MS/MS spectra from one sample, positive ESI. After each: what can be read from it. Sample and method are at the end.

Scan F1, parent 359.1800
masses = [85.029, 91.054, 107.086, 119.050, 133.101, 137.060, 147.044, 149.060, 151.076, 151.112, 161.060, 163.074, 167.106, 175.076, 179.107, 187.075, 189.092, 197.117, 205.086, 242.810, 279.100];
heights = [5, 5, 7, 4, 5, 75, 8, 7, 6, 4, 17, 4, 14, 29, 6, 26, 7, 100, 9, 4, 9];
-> Low-mass fragments fit 133.101 C10H13+, 107.086 C8H11+. Formula: undetermined. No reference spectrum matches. Eluted at 2.2 min.

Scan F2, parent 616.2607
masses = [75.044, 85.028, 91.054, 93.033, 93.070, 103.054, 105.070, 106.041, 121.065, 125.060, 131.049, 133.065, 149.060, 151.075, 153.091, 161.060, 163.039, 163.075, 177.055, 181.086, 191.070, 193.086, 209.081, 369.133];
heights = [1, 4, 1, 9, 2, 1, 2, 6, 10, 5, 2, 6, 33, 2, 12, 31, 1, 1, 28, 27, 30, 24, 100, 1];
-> Tentatively COc1cc(C=CCO)cc(OC)c1OC(CO)C(O)c1cc(OC)c(OC2OC(CO)C(O)C(O)C2O)c(OC)c1 or a related isomer (C28H38O14, [M+NH4]+). Class: Lignan glycosides. Eluted at 2.3 min.
Possible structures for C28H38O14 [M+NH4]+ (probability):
  COc1cc(C=CCO)cc(OC)c1OC(CO)C(O)c1cc(OC)c(OC2OC(CO)C(O)C(O)C2O)c(OC)c1: 11%
  COc1cc(C(O)C(COC2OC(CO)C(O)C(O)C2O)Oc2c(OC)cc(C=CCO)cc2OC)cc(OC)c1O: 9%
  COc1cc(C(O)C(CO)Oc2c(OC)cc(C=CCOC3OC(CO)C(O)C(O)C3O)cc2OC)cc(OC)c1O: 4%
  COc1cc(C(O)C(COC2C(O)OC(CO)C(O)C2O)Oc2c(OC)cc(C=CCO)cc2OC)cc(OC)c1O: 3%
  something else: 73%

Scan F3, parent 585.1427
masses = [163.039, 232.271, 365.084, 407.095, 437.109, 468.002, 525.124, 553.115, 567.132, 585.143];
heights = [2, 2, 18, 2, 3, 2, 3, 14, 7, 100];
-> Losses from the precursor: H2O to 567.132, CH4O to 553.115. C23H30NaO16+; most likely C23H30O16 as [M+Na]+. No structure assigned. A better scan would help confirm this. Eluted at 2.2 min.

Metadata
Species: Cucumis melo (melon)
Mass spectrometer: Q Exactive
Study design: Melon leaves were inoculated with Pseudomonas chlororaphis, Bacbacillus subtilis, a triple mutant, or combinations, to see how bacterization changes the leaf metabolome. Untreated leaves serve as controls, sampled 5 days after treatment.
This injection: time: 5 days; treatment: Bacillus subtilis triple mutant alone; material: leaves
Dataset: bacterized leaves
Tags: Leaves changes after bacterization
